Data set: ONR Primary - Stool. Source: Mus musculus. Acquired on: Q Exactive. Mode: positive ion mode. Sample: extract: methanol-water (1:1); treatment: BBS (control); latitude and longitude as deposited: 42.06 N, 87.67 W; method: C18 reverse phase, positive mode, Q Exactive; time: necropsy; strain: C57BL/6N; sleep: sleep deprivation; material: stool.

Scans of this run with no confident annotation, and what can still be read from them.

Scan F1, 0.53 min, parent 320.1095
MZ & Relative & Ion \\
320.1098 & 100 & C14H19NNaO6+ precursor \\
303.1423 & 7 &  \\
302.0986 & 14 & C14H17NNaO5+ \\
284.0880 & 5 &  \\
267.1334 & 8 &  \\
261.1229 & 41 &  \\
233.1283 & 13 &  \\
230.0784 & 49 & C11H13NNaO3+ \\
188.0681 & 24 & C9H11NNaO2+ \\
173.1282 & 17 &  \\
171.0497 & 24 &  \\
140.0702 & 5 & C7H10NO2+ \\
130.0865 & 7 & C6H12NO2+ \\
129.1020 & 6 &  \\
113.0208 & 8 & C3H6NaO3+ \\
110.0710 & 21 &  \\
87.0997 & 7 &  \\
86.0963 & 39 & C5H12N+ \\
84.0806 & 31 & C5H10N+ \\
84.0443 & 6 & C4H6NO+ \\
72.0808 & 7 & C4H10N+ \\
70.0652 & 18 & C4H8N+ \\
Likely formula C14H19NO6 ([M+Na]+, ion C14H19NNaO6+). Class: Carboxylic acids and derivatives.
Possible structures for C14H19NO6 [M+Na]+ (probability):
  O=C(O)C(Cc1ccccc1)NC1OC(CO)C(O)C1O 7%
  O=C(O)C(Cc1ccccc1)NCC(=O)C(O)C(O)CO 5%
  COc1ccc(C=NC2C(O)OC(CO)C(O)C2O)cc1 4%
  not listed 84%

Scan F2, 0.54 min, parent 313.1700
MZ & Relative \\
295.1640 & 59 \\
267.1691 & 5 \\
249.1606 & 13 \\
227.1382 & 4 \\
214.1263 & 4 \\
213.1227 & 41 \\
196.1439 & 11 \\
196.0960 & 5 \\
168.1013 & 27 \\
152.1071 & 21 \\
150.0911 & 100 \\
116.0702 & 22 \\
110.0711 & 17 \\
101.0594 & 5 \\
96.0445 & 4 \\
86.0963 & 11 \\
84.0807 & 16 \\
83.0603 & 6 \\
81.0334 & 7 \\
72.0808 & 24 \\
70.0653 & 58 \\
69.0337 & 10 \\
Fragments with one fitting formula: 152.1071 C9H14NO+, 150.0911 C9H12NO+, 116.0702 C5H10NO2+, 110.0711 C5H8N3+, 86.0963 C5H12N+, 84.0807 C5H10N+, 83.0603 C4H7N2+, 81.0334 C5H5O+, 72.0808 C4H10N+, 70.0653 C4H8N+, 69.0337 C4H5O+. Commonly read as 110.0711 (histidine immonium), 84.0807 (lysine or pipecolate immonium), 70.0653 (proline immonium), though other structures fit.

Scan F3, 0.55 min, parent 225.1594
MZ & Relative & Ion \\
225.1592 & 100 & C12H21N2O2+ precursor \\
207.1120 & 13 &  \\
197.1643 & 26 & C11H21N2O+ \\
197.1290 & 17 &  \\
180.1016 & 13 & C10H14NO2+ \\
179.1178 & 14 & C10H15N2O+ \\
169.0965 & 9 & C8H13N2O2+ \\
141.1022 & 24 & C7H13N2O+ \\
136.1117 & 14 & C9H14N+ \\
134.0962 & 20 & C9H12N+ \\
126.0547 & 66 & C6H8NO2+ \\
125.0707 & 13 & C6H9N2O+ \\
113.1071 & 13 & C6H13N2+ \\
112.0753 & 11 & C6H10NO+ \\
108.0442 & 12 & C6H6NO+ \\
101.0596 & 37 & C5H9O2+ \\
86.0963 & 44 & C5H12N+ \\
85.0395 & 12 & C3H5N2O+ \\
84.0808 & 57 & C5H10N+ \\
84.0443 & 11 & C4H6NO+ \\
83.0492 & 9 & C5H7O+ \\
55.0546 & 24 & C4H7+ \\
Tentative composition C12H21N2O2+.

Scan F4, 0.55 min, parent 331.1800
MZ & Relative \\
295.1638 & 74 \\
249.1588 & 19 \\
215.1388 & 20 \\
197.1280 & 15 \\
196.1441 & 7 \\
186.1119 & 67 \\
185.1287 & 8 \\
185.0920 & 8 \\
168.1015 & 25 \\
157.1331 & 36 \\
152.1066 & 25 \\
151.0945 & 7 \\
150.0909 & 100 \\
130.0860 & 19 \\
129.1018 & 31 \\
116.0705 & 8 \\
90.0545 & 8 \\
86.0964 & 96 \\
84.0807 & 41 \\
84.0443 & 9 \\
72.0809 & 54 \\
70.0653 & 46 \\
Fragments with one fitting formula: 157.1331 C8H17N2O+, 152.1066 C9H14NO+, 150.0909 C9H12NO+, 130.0860 C6H12NO2+, 129.1018 C6H13N2O+, 116.0705 C5H10NO2+, 90.0545 C3H8NO2+, 86.0964 C5H12N+, 84.0807 C5H10N+, 84.0443 C4H6NO+, 72.0809 C4H10N+, 70.0653 C4H8N+. Commonly read as 86.0964 (leucine or isoleucine immonium), 84.0807 (lysine or pipecolate immonium), 70.0653 (proline immonium), though other structures fit.

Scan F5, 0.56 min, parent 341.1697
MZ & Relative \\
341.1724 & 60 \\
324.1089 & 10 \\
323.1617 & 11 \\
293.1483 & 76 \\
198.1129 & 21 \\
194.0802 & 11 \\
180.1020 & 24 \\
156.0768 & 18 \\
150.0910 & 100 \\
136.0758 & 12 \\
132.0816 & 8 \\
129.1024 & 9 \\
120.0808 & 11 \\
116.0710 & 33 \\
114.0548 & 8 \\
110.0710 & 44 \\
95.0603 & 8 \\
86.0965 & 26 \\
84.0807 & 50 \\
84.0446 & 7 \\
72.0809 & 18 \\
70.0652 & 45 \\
Candidate ion formulas, none certain: C16H25N2O6+ (74% of fragment height). Top candidate: [M+H]+ of C16H24N2O6. Under C16H25N2O6+: main product ions: 293.1483 C15H21N2O4+, 198.1129 C10H16NO3+, 194.0802 C10H12NO3+, 180.1020 C10H14NO2+, 150.0910 C9H12NO+, 136.0758 C8H10NO+, 129.1024 C6H13N2O+, 120.0808 C8H10N+, 116.0710 C5H10NO2+, 114.0548 C5H8NO2+, 95.0603 C5H7N2+, 86.0965 C5H12N+, 84.0807 C5H10N+, 84.0446 C4H6NO+, 72.0809 C4H10N+, 70.0652 C4H8N+.

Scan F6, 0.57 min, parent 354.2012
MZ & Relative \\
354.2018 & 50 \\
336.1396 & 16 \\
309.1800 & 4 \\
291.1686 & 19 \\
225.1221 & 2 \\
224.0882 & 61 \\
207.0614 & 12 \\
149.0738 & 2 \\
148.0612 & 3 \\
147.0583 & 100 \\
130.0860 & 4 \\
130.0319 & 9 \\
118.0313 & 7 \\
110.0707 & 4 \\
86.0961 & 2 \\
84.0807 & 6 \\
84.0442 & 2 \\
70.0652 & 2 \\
Tentative composition C17H28N3O5+. This ion alone may not settle the call. Much of the strong signal is not assigned to this ion.

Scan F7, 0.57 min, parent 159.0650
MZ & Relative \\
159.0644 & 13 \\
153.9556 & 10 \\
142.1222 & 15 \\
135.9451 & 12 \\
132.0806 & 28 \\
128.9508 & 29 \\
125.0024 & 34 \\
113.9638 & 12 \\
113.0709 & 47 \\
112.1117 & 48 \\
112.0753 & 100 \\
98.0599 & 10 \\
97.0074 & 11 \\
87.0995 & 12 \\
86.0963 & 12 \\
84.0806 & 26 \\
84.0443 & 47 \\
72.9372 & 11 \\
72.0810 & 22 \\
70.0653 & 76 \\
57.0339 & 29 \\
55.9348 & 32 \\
Fragments with one fitting formula: 113.0709 C5H9N2O+, 98.0599 C5H8NO+, 84.0443 C4H6NO+, 57.0339 C3H5O+. Commonly read as 84.0443 (glutamate or glutamine fragment), though other structures fit.

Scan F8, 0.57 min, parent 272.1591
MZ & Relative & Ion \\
227.1034 & 6 &  \\
215.1393 & 12 & C10H19N2O3+ \\
187.0706 & 10 & C7H11N2O4+ \\
175.1187 & 31 &  \\
173.0919 & 10 & C7H13N2O3+ \\
171.0762 & 11 & C7H11N2O3+ \\
159.0275 & 23 & C4H5N3O4+• \\
137.1099 & 7 &  \\
130.0853 & 9 & C6H12NO2+ \\
130.0496 & 11 & C5H8NO3+ \\
129.1020 & 9 & C6H13N2O+ \\
128.1072 & 7 & C7H14NO+ \\
116.0704 & 33 & C5H10NO2+ \\
114.1024 & 24 & C5H12N3+ \\
114.0910 & 10 & C6H12NO+ \\
98.0598 & 11 & C5H8NO+ \\
96.9626 & 6 &  \\
86.0964 & 100 & C5H12N+ \\
84.0807 & 35 & C5H10N+ \\
72.0809 & 37 & C4H10N+ \\
70.0653 & 75 & C4H8N+ \\
60.0559 & 7 &  \\
Tentative composition C12H22N3O4+.

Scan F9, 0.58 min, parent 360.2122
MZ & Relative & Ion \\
341.1698 & 4 &  \\
293.1500 & 7 & C15H21N2O4+ \\
247.1285 & 5 & C10H19N2O5+ \\
216.1226 & 6 & C10H18NO4+ \\
213.1591 & 25 & C11H21N2O2+ \\
199.1801 & 4 &  \\
186.1681 & 4 &  \\
185.1644 & 74 & C10H21N2O+ \\
150.0912 & 4 & C9H12NO+ \\
148.0600 & 12 & C5H10NO4+ \\
147.1128 & 6 & C6H15N2O2+ \\
130.0859 & 3 &  \\
130.0496 & 5 & C5H8NO3+ \\
129.1021 & 25 & C6H13N2O+ \\
116.0706 & 5 & C5H10NO2+ \\
86.0963 & 100 & C5H12N+ \\
84.0808 & 20 & C5H10N+ \\
84.0444 & 2 &  \\
72.0809 & 40 & C4H10N+ \\
70.0653 & 6 & C4H8N+ \\
[M+H]+ of C16H29N3O6; a weak lead is Leu-Val-Glu, CC(C)CC(N)C(=O)NC(C(=O)NC(CCC(=O)O)C(=O)O)C(C)C or something close to it. Class: Polypeptides.
Possible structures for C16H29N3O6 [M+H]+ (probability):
  Val-Ile-Glu, CCC(C)C(NC(=O)C(N)C(C)C)C(=O)NC(CCC(=O)O)C(=O)O 6%
  Leu-Val-Glu, CC(C)CC(N)C(=O)NC(C(=O)NC(CCC(=O)O)C(=O)O)C(C)C 4%
  Ile-Val-Glu, CCC(C)C(N)C(=O)NC(C(=O)NC(CCC(=O)O)C(=O)O)C(C)C 4%
  not listed 86%

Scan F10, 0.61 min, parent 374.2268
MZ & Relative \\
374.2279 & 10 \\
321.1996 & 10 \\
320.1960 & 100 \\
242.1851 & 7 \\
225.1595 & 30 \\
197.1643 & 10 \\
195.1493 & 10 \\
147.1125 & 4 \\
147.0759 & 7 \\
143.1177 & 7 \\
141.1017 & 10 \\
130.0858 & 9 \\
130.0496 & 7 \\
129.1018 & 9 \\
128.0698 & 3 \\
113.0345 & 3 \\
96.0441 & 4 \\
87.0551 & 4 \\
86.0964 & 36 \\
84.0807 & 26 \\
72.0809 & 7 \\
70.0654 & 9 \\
Candidate ion formulas, none certain: C17H32N3O6+ (95% of fragment height). Precursor loses 3 H2O to 320.1960. Fragments with one fitting formula: 147.0759 C5H11N2O3+, 143.1177 C7H15N2O+, 141.1017 C7H13N2O+, 130.0858 C6H12NO2+, 130.0496 C5H8NO3+, 129.1018 C6H13N2O+, 86.0964 C5H12N+, 84.0807 C5H10N+, 72.0809 C4H10N+, 70.0654 C4H8N+. Commonly read as 86.0964 (leucine or isoleucine immonium), 84.0807 (lysine or pipecolate immonium), though other structures fit.

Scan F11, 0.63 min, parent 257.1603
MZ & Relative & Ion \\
231.1485 & 13 &  \\
214.1437 & 42 &  \\
199.1165 & 44 &  \\
198.1316 & 26 &  \\
198.1120 & 22 & C10H16NO3+ \\
197.1274 & 10 & C10H17N2O2+ \\
175.0870 & 13 & C10H11N2O+ \\
147.1128 & 11 & C6H15N2O2+ \\
134.0349 & 25 &  \\
133.0316 & 100 &  \\
132.1014 & 9 & C6H14NO2+ \\
130.0862 & 28 & C6H12NO2+ \\
130.0651 & 10 & C9H8N+ \\
129.1018 & 24 & C6H13N2O+ \\
120.0804 & 31 & C8H10N+ \\
101.0594 & 13 & C5H9O2+ \\
91.0541 & 36 & C7H7+ \\
87.0261 & 20 &  \\
86.0962 & 68 & C5H12N+ \\
84.0807 & 52 & C5H10N+ \\
84.0445 & 10 & C4H6NO+ \\
70.0654 & 13 & C4H8N+ \\
Likely formula C11H20N4O3 ([M+H]+, ion C11H21N4O3+). Class: Carboxylic acids and derivatives. A better scan would help confirm this.
Possible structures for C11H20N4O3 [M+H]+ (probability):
  N=C(N)NCCCCC(=O)N1CCCC1C(=O)O (in silico) 16%
  not listed 84%

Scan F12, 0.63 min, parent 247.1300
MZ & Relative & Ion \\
228.1227 & 16 &  \\
212.0915 & 22 & C10H14NO4+ \\
201.1237 & 29 & C9H17N2O3+ \\
201.1038 & 7 &  \\
200.1271 & 36 &  \\
187.1073 & 21 & C8H15N2O3+ \\
183.1127 & 7 & C9H15N2O2+ \\
182.1174 & 7 &  \\
166.0859 & 28 & C9H12NO2+ \\
147.1120 & 6 & C6H15N2O2+ \\
141.1020 & 24 & C7H13N2O+ \\
132.1016 & 51 & C6H14NO2+ \\
131.0573 & 14 &  \\
130.0861 & 8 & C6H12NO2+ \\
116.0703 & 71 & C5H10NO2+ \\
104.0527 & 49 &  \\
88.0391 & 40 & C3H6NO2+ \\
86.0963 & 100 & C5H12N+ \\
84.0807 & 24 & C5H10N+ \\
72.0808 & 39 & C4H10N+ \\
70.0654 & 23 & C4H8N+ \\
56.0499 & 15 & C3H6N+ \\
Likely formula C10H18N2O5 ([M+H]+, ion C10H19N2O5+). Class: Carboxylic acids and derivatives.

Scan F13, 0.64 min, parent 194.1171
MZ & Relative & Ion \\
194.1171 & 100 & C11H16NO2+ precursor \\
188.9242 & 9 &  \\
170.9136 & 6 &  \\
166.0860 & 2 &  \\
149.0589 & 2 &  \\
148.1116 & 11 & C10H14N+ \\
135.0437 & 64 & C8H7O2+ \\
107.0490 & 3 & C7H7O+ \\
94.0647 & 2 &  \\
58.0654 & 15 & C3H8N+ \\
[M]+ of C11H16NO2; a weak lead is (4-carboxyphenyl)methyl-trimethylazanium, C[N+](C)(C)Cc1ccc(C(=O)O)cc1 or something close to it.
Possible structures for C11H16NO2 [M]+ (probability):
  (4-carboxyphenyl)methyl-trimethylazanium, C[N+](C)(C)Cc1ccc(C(=O)O)cc1 39%
  (3-carboxyphenyl)methyl-trimethylazanium, C[N+](C)(C)Cc1cccc(C(=O)O)c1 3%
  not listed 58%

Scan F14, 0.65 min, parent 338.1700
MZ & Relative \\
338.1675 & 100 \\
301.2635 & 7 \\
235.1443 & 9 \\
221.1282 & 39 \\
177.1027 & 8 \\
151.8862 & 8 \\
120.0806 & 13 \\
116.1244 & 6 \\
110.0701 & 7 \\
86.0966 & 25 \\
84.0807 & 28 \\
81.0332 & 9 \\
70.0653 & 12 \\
Candidate ion formulas, none certain: C16H24N3O5+ (69% of fragment height). Top candidate: [M+H]+ of C16H23N3O5. Under C16H24N3O5+: assigned ions: 235.1443 C13H19N2O2+, 221.1282 C12H17N2O2+, 177.1027 C10H13N2O+, 120.0806 C8H10N+, 110.0701 C5H8N3+, 86.0966 C5H12N+, 84.0807 C5H10N+, 81.0332 C5H5O+, 70.0653 C4H8N+.

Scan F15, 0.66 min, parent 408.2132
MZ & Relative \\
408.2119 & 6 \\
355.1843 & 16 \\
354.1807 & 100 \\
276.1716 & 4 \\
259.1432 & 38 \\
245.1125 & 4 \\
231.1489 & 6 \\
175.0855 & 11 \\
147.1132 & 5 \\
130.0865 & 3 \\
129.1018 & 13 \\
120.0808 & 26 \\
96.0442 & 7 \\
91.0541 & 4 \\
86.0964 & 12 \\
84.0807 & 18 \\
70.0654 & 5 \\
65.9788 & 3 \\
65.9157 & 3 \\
Fragments with one fitting formula: 129.1018 C6H13N2O+, 120.0808 C8H10N+, 96.0442 C5H6NO+, 86.0964 C5H12N+, 84.0807 C5H10N+, 70.0654 C4H8N+. Commonly read as 120.0808 (phenylalanine immonium), 84.0807 (lysine or pipecolate immonium), though other structures fit.
